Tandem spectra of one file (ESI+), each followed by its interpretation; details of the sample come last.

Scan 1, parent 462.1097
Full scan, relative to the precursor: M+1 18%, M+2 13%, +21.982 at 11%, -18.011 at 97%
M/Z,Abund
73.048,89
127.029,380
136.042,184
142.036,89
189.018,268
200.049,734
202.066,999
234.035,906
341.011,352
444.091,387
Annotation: Unknown. RT = 380 s

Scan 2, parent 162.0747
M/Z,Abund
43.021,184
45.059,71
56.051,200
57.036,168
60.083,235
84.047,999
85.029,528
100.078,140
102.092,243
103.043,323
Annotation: Not annotated. RT = 380 s

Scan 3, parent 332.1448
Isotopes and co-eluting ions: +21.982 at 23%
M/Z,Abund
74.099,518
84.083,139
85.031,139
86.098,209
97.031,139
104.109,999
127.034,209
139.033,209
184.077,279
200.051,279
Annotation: By mass alone: 104.109 C5H14NO+, 86.098 C5H12N+, 84.083 C5H10N+. Often a marker: 104.109 (choline), 86.098 (leucine or isoleucine immonium); isomers are possible. RT = 380 s

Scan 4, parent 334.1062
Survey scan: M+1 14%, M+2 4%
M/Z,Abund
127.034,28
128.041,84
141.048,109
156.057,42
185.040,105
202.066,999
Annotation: Losses from the precursor: C5H8O4 to 202.066. Ranked ion formulas (unconfirmed): C12H20N3O6S+ 0.54. Top candidate: [M+H]+ of C12H19N3O6S. Assuming C12H20N3O6S+: peaks explained: 202.066 C7H12N3O2S+, 185.040 C7H9N2O2S+, 156.057 C9H6N3+, 141.048 C6H9N2S+. RT = 380 s

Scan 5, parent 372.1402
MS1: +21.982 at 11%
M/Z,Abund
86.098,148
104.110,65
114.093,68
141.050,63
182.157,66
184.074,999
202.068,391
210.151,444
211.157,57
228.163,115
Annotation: By mass alone: 86.098 C5H12N+. Ranked ion formulas (unconfirmed): C16H26N3O3S2+ 0.10. RT = 380 s

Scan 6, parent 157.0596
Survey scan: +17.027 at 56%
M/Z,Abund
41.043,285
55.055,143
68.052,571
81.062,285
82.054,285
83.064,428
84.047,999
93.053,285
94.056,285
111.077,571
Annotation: Unassigned. RT = 381 s

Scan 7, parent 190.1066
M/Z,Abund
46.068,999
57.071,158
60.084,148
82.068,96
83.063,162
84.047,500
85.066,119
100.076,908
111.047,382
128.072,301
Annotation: Tentative composition C8H16NO4+. Much of the strong signal is not assigned to this ion. RT = 381 s

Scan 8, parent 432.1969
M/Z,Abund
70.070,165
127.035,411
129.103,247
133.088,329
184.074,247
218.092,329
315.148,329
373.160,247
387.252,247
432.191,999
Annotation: Unassigned. RT = 381 s

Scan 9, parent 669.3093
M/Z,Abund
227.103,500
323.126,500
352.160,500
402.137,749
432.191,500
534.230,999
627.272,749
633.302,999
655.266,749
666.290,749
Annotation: Losses from the precursor: C3H6 to 627.272. RT = 381 s

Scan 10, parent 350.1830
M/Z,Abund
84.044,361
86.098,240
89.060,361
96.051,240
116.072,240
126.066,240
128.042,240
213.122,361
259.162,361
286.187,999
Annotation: By mass alone: 116.072 C5H10NO2+, 89.060 C4H9O2+, 86.098 C5H12N+. Often a marker: 89.060 (polyethylene glycol unit), 86.098 (leucine or isoleucine immonium); isomers are possible. RT = 382 s

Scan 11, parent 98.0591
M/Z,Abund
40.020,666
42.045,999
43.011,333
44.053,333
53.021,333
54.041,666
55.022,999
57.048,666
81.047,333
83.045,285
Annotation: Tentative composition C5H8NO+. Possibly formed in the source. Much of the strong signal is not assigned to this ion. RT = 383 s

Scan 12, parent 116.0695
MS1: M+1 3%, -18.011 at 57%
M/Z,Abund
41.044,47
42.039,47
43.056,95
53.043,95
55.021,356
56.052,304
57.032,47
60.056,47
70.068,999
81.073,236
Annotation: Ion formula C5H10NO2+; adduct and structure open. Another ion of the same compound would help confirm this. RT = 383 s

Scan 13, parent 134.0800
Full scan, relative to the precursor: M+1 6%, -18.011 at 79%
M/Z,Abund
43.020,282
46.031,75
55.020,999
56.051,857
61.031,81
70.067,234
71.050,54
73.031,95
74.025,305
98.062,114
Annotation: Ion formula C5H12NO3+; adduct and structure open. Confidence 1.00. RT = 383 s.
Assigned peaks: 43.020: C2H3O+ (C3H9NO2 lost); 56.051: C3H6N+ (C2H6O3 lost); 70.067: C4H8N+ (CH2O2 + H2O lost); 71.050: C4H7O+ (CH5NO2 lost); 74.025: C2H4NO2+ (C3H8O lost); 98.062: C5H8NO+ (2 H2O lost)

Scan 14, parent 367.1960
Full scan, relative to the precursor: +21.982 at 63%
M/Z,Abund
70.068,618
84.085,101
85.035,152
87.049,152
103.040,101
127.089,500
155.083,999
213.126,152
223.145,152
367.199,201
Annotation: Tentative composition C17H27N4O5+. This spectrum alone may not be enough to confirm it. RT = 383 s

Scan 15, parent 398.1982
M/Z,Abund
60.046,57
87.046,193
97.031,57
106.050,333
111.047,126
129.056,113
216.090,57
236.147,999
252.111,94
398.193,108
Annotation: Losses from the precursor: C6H10O5 to 236.147. By mass alone: 106.050 C3H8NO3+. RT = 383 s

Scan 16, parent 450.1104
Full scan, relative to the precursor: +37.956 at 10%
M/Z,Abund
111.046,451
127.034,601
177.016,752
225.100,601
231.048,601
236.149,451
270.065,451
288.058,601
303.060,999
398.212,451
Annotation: Losses from the precursor: C6H10O5 to 288.058. RT = 383 s

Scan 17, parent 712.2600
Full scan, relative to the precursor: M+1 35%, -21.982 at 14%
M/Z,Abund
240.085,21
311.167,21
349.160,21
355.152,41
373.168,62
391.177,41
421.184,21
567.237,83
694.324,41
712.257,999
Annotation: Ranked ion formulas (unconfirmed): C36H42NO14+ 0.16. RT = 383 s

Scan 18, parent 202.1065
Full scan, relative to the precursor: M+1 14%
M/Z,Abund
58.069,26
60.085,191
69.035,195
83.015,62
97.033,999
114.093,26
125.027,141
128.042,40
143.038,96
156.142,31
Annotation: Tentative composition C9H16NO4+. Much of the strong signal is not assigned to this ion. RT = 383 s

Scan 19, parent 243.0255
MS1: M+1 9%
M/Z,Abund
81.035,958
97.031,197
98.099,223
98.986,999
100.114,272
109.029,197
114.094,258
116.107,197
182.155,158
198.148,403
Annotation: Tentative composition C6H12O8P+. Confidence 0.86. RT = 383 s.
Assigned peaks: 81.035: C5H5O+; 98.986: H4O4P+; 109.029: C6H5O2+

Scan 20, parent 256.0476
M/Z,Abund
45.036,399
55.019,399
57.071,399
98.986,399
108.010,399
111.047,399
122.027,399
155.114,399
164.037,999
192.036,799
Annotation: By mass alone: 57.071 C4H9+, 55.019 C3H3O+. The spectrum may be mixed. RT = 383 s

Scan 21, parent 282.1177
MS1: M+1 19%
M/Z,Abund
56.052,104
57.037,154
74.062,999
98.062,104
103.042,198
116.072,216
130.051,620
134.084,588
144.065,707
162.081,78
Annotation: By mass alone: 116.072 C5H10NO2+, 98.062 C5H8NO+. RT = 383 s

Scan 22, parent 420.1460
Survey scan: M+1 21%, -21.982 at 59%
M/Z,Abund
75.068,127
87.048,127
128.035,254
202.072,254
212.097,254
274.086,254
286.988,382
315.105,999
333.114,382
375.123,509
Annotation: By mass alone: 128.035 C5H6NO3+. RT = 383 s

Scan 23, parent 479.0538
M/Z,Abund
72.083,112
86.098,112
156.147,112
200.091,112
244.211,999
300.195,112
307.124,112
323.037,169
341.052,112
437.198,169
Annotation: By mass alone: 86.098 C5H12N+, 72.083 C4H10N+. The spectrum may be mixed. RT = 383 s

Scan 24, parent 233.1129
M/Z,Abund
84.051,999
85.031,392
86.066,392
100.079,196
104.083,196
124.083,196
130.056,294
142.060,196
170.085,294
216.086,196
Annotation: Tentative composition C9H17N2O5+. Much of the strong signal is not assigned to this ion. The spectrum may be mixed. RT = 384 s

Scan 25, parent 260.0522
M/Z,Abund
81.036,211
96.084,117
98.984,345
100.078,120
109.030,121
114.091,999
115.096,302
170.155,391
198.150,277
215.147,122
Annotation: Likely formula C6H14NO8P ([M+H]+, ion C6H15NO8P+). RT = 384 s

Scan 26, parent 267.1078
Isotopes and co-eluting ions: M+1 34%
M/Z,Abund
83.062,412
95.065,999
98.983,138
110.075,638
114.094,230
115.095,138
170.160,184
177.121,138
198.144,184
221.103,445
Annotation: Losses from the precursor: CH2O2 to 221.103. By mass alone: 83.062 C4H7N2+. RT = 384 s

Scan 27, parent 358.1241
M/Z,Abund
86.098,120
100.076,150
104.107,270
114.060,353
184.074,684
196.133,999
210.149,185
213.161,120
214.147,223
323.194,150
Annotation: By mass alone: 104.107 C5H14NO+, 86.098 C5H12N+. Often a marker: 104.107 (choline); isomers are possible. RT = 384 s

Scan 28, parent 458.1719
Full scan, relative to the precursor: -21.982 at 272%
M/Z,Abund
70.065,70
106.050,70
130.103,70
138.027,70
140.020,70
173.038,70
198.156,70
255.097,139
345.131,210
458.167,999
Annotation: Losses from the precursor: C8H13NO5 to 255.097. By mass alone: 106.050 C3H8NO3+, 70.065 C4H8N+. Often a marker: 70.065 (proline immonium); isomers are possible. RT = 384 s

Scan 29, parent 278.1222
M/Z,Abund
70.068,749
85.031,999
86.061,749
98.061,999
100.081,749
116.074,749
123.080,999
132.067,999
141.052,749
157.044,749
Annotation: Tentative composition C11H20NO7+. Much of the strong signal is not assigned to this ion. RT = 385 s

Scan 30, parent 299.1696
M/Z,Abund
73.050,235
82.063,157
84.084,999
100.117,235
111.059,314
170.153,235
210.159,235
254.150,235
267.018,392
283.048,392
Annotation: Losses from the precursor: CH3NO to 254.150. RT = 385 s

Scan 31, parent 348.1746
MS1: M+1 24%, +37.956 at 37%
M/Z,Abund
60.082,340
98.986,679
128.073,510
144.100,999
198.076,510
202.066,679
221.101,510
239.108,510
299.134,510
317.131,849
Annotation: By mass alone: 60.082 C3H10N+. RT = 385 s

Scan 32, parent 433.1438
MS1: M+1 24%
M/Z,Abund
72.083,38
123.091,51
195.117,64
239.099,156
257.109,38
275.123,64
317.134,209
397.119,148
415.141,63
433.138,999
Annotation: Losses from the precursor: H2O to 415.141. By mass alone: 72.083 C4H10N+. RT = 385 s

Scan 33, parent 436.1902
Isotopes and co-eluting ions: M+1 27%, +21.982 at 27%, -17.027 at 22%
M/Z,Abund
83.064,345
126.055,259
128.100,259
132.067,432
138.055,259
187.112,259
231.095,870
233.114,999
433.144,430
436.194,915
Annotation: Losses from the precursor: C8H13NO5 to 233.114. RT = 385 s

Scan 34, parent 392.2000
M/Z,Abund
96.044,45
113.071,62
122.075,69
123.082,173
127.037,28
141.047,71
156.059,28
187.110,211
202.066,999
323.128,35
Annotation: Ranked ion formulas (unconfirmed): C20H30N3O3S+ 0.14. RT = 386 s

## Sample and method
Organism or sample type: Haliotis discus hannai
Mass spectrometer: ABI Sciex 5600 TripleTOF
Study design: Juvenile Pacific abalone were acclimated at 10 °C or 30 °C for 62 days, then exposed to acute 31 °C heat stress. Hepatopancreas metabolomes were compared before and after heat exposure to study metabolic adaptation to heat.
Acclimation: 30 °C for 62 days
Method: positive ion mode, HILIC
Material: hepatopancreas
Treatment: 31 °C acute heat for 3 hours
Run details: chromatography: HILIC; Acquity UPLC BEH Amide (100 x 2.1mm, 1.7µm)
Data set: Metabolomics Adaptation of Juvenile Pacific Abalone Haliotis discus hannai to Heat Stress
